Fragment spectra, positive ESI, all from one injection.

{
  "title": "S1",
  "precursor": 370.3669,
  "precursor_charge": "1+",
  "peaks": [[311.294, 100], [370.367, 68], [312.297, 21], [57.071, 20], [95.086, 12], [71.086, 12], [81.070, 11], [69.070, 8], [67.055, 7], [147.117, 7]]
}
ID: [M]+ of C23H48NO2; probably Choline stearate, CCCCCCCCCCCCCCCCCC(=O)OCC[N+](C)(C)C or a near isomer. Likely class: Organonitrogen compounds. RT 3.1 min.
Candidates for C23H48NO2 [M]+, with the chance of each: Choline stearate, CCCCCCCCCCCCCCCCCC(=O)OCC[N+](C)(C)C 0.73; something else 0.27
Peaks: 370.367 precursor; 311.294 C20H39O2+; 147.117 C11H15+; 95.086 C7H11+; 81.070 C6H9+; 71.086 C5H11+; 69.070 C5H9+; 67.055 C5H7+; 57.071 C4H9+

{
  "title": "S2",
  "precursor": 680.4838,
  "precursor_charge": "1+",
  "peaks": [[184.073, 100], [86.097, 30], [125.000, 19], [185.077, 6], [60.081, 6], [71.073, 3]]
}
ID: Tentative composition C35H71NO9P+. Likely class: Glycerophospholipids. RT 3.1 min.
Peaks: 184.073 C5H15NO4P+; 125.000 C2H6O4P+; 86.097 C5H12N+; 60.081 C3H10N+

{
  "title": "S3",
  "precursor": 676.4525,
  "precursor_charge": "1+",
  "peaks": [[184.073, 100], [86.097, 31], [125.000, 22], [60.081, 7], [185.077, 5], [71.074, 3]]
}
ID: Tentative composition C35H67NO9P+. RT 3.1 min.
Peaks: 184.073 C5H15NO4P+; 125.000 C2H6O4P+; 86.097 C5H12N+; 60.081 C3H10N+

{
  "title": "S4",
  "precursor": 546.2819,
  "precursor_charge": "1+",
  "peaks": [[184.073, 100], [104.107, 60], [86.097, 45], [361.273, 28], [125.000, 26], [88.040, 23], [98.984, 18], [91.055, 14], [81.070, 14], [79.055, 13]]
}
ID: Tentative composition C26H45NO9P+. This spectrum alone may not be enough to confirm it. RT 3.2 min.
Peaks: 361.273 C23H37O3+; 184.073 C5H15NO4P+; 125.000 C2H6O4P+; 104.107 C5H14NO+; 98.984 H4O4P+; 91.055 C7H7+; 88.040 C3H6NO2+; 86.097 C5H12N+; 81.070 C6H9+; 79.055 C6H7+

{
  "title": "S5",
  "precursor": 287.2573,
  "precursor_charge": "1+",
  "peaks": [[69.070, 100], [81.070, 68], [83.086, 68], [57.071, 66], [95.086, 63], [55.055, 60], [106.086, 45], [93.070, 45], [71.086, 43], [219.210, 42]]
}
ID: By mass alone: 83.086 C6H11+, 81.070 C6H9+, 71.086 C5H11+, 69.070 C5H9+, 57.071 C4H9+, 55.055 C4H7+. No formula scored well. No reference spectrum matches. RT 3.2 min.

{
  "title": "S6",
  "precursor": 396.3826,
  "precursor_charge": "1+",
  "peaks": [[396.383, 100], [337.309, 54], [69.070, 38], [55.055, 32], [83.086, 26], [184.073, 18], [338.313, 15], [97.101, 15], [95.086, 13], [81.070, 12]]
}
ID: Losses from the precursor: C3H9N to 337.309. Tentative formulas, best first: C25H50NO2+ (88% of fragment height). Top candidate: [M+H]+ of C25H49NO2. Under C25H50NO2+: assigned ions: 337.309 C22H41O2+, 97.101 C7H13+, 95.086 C7H11+, 83.086 C6H11+, 81.070 C6H9+, 69.070 C5H9+, 55.055 C4H7+. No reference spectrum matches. RT 3.2 min.

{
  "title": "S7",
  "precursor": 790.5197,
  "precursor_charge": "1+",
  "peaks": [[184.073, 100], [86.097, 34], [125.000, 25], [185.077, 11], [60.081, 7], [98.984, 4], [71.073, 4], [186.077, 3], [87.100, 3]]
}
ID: Tentative composition C41H77NO11P+. RT 3.2 min.
Candidates for C41H77NO11P [M+H]+, with the chance of each: CCCCCCCCCCCCCCC(=O)OCC(COP(=O)(O)OCC[N+](C)(C)C)OC(=O)CC=CCC1C(O)CC(O)C1C=CC(O)CCCCC 0.10; CCCCCCCCCCCCCCC(=O)OC(COC(=O)CC=CCC1C(O)CC(O)C1C=CC(O)CCCCC)COP(=O)(O)OCC[N+](C)(C)C 0.08; CCCCCCCCCCCCCCCC(=O)OCC(COP(=O)(O)OCC[N+](C)(C)C)OC(=O)CCCCCCCC(C=CC=O)OC1CCCCO1 0.05; something else 0.77
Peaks: 184.073 C5H15NO4P+; 125.000 C2H6O4P+; 86.097 C5H12N+; 60.081 C3H10N+

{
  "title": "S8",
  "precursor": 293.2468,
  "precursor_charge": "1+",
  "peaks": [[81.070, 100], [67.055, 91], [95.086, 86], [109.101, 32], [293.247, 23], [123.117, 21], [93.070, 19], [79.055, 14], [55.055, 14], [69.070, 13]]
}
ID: Tentatively the lipid FA 18:3 methyl ester (C19H32O2, [M+H]+). RT 3.2 min.
Peaks: 293.247 precursor; 123.117 C9H15+; 109.101 C8H13+; 95.086 C7H11+; 93.070 C7H9+; 81.070 C6H9+; 79.055 C6H7+; 69.070 C5H9+; 67.055 C5H7+; 55.055 C4H7+

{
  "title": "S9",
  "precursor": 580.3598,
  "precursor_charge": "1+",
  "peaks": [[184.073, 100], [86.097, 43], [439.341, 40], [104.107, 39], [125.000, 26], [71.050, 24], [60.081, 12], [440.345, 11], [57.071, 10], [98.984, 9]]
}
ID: Tentative composition C28H55NO9P+. Likely class: Glycerophospholipids. RT 3.2 min.
Peaks: 439.341 C26H47O5+; 184.073 C5H15NO4P+; 125.000 C2H6O4P+; 104.107 C5H14NO+; 98.984 H4O4P+; 86.097 C5H12N+; 71.050 C4H7O+; 60.081 C3H10N+; 57.071 C4H9+

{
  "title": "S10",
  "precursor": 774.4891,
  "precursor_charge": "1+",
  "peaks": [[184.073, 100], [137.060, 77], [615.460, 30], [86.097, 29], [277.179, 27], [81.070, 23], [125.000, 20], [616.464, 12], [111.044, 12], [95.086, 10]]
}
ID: By mass alone: 95.086 C7H11+, 86.097 C5H12N+, 81.070 C6H9+. No formula scored well. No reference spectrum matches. RT 3.2 min.

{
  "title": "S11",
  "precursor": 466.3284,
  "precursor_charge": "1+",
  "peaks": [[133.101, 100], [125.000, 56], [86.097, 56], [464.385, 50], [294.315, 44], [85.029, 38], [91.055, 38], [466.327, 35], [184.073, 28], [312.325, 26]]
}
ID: Likely the lipid LPE O-18:1 (C23H48NO6P, [M+H]+). This scan alone may not settle the call. RT 3.2 min.
Peaks: 466.327 precursor; 312.325 C20H42NO+; 294.315 C20H40N+; 184.073 C5H15NO4P+; 133.101 C10H13+; 125.000 C2H6O4P+; 91.055 C7H7+; 86.097 C5H12N+; 85.029 C4H5O2+

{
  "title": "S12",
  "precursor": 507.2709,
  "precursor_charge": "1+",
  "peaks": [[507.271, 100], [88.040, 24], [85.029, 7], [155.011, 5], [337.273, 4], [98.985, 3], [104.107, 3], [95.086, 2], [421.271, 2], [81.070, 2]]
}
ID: Tentative composition C29H40NaO6+. This ion alone may not settle the call. RT 3.2 min.

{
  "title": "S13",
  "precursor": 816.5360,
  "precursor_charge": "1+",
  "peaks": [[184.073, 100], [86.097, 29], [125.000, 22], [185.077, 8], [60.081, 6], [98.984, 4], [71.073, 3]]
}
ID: By mass alone: 86.097 C5H12N+, 60.081 C3H10N+. No formula scored well. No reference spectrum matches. RT 3.2 min.

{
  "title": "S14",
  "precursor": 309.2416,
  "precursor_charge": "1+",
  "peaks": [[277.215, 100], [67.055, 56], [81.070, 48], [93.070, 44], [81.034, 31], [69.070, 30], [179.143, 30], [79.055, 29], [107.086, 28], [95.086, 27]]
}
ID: Tentatively the lipid FA 18:3;O methyl ester (C19H32O3, [M+H]+). RT 3.2 min.
Peaks: 277.215 C18H29O2+; 179.143 C12H19O+; 107.086 C8H11+; 95.086 C7H11+; 93.070 C7H9+; 81.070 C6H9+; 81.034 C5H5O+; 79.055 C6H7+; 69.070 C5H9+; 67.055 C5H7+

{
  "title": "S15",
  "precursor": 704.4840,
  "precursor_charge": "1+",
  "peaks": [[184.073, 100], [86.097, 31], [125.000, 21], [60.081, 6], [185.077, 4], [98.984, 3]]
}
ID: By mass alone: 86.097 C5H12N+, 60.081 C3H10N+. No formula scored well. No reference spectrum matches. RT 3.2 min.

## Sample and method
Source: Mus musculus
Mass spectrometer: Q Exactive Plus
Preparation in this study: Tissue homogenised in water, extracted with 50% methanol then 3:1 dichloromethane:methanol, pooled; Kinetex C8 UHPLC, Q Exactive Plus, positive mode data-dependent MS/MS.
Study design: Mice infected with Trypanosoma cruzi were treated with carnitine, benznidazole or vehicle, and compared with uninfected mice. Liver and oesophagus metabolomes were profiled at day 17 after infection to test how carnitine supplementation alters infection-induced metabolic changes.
Strain: C3H/HeJ
Method: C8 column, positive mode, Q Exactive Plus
Health: acute Chagas disease
Treatment: infected, vehicle (water)
Time: 17 days after infection
Material: liver
Project: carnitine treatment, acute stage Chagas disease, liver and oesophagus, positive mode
